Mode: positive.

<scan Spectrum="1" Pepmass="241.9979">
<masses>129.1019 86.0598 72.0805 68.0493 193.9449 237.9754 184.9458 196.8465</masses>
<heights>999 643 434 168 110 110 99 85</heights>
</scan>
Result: No formula scored well. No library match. tR 8.2 min. Collision energy 35.

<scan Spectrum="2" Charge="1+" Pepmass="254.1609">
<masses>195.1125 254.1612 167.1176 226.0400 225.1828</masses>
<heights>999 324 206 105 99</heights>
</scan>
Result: Ion C11H20N5O2+, likely [M+H]+ of C11H19N5O2; structure open. A better scan would help confirm this. Confidence 0.92. tR 8.2 min. Collision energy 35.
Peak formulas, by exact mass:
  167.1176: C9H15N2O+ loss of C2H5N3O
  195.1125: C10H15N2O2+ loss of CH5N3
  254.1612: precursor
Candidates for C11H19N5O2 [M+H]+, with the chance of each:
  Verpacamide A, NC(N)=NCCCC1NC(=O)C2CCCN2C1=O: 0.43
  not listed: 0.57

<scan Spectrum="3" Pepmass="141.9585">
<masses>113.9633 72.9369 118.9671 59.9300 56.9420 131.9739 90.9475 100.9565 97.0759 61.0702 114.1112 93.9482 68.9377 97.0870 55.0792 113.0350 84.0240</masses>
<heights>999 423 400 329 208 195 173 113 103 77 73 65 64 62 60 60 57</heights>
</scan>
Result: Reads as inorganic or metal-containing ion. Confidence 0.80. tR 8.2 min. Collision energy 35.

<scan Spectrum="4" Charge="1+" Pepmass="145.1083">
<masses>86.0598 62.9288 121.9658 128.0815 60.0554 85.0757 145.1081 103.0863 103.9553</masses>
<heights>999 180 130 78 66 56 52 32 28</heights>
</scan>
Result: Likely 4-guanidinobutanamide, NC(=O)CCCN=C(N)N (C5H12N4O, [M+H]+). Confidence 0.79. tR 8.2 min. Collision energy 35.
Peak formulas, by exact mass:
  85.0757: C4H9N2+ loss of CH4N2O
  86.0598: C4H8NO+ from *CCCC(N)=O
  128.0815: C5H10N3O+ loss of NH3
  145.1081: precursor
Candidates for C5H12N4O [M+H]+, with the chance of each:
  4-guanidinobutanamide, NC(=O)CCCN=C(N)N: 0.79
  not listed: 0.21

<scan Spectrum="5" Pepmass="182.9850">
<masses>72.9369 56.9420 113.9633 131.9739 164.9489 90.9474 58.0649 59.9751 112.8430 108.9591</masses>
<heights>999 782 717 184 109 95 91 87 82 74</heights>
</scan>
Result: Reads as inorganic or metal-containing ion. Confidence 0.80. tR 8.2 min. Collision energy 35.

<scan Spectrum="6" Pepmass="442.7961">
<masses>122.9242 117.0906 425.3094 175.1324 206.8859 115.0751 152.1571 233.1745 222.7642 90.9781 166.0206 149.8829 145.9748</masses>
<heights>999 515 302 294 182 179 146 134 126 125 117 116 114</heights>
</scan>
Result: Reads as inorganic or metal-containing ion. A better scan would help confirm this. Confidence 0.76. The spectrum may be mixed. tR 8.2 min. Collision energy 35.

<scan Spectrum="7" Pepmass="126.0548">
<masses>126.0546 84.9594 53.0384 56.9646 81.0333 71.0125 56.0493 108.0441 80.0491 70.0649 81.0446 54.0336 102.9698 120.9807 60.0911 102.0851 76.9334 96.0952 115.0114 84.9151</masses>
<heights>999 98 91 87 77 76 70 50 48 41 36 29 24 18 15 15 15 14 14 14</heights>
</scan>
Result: Ion C6H8NO2+, likely [M+H]+ of C6H7NO2; structure open. Confidence 0.78. tR 8.2 min. Collision energy 35.
Peak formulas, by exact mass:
  53.0384: C4H5+ loss of C2H3NO2
  54.0336: C3H4N+ loss of C3H4O2
  56.0493: C3H6N+ loss of C3H2O2
  70.0649: C4H8N+ loss of C2O2
  71.0125: C3H3O2+ loss of C3H5N
  80.0491: C5H6N+ loss of CH2O2
  81.0333: C5H5O+ loss of CH3NO
  108.0441: C6H6NO+ loss of H2O
  126.0546: precursor
Candidates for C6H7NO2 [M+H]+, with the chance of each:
  7-methyl-4H-1,4-oxazepin-5-one, CC1=CC(=O)NC=CO1: 0.09
  2-methyl-4H-1,4-oxazepin-5-one, CC1=CNC(=O)C=CO1: 0.06
  Cc1occc(=O)c1N (in silico): 0.04
  2-methyl-1,4-oxazepin-6-ol, CC1=CN=CC(O)=CO1: 0.03
  Cc1c(N)occc1=O (in silico): 0.03
  not listed: 0.75

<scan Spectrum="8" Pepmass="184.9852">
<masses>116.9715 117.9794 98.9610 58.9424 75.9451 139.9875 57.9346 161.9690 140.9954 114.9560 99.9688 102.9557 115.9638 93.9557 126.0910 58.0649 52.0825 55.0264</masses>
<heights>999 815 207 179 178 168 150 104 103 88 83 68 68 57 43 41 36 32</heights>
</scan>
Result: Reads as inorganic or metal-containing ion. Confidence 0.80. tR 8.2 min. Collision energy 35.

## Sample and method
MS platform: Obitrap ID-X Tribrid
Run type: pooled QC
Method: HILIC, positive ESI, metabolomics
Run details: material: Bone
Dataset: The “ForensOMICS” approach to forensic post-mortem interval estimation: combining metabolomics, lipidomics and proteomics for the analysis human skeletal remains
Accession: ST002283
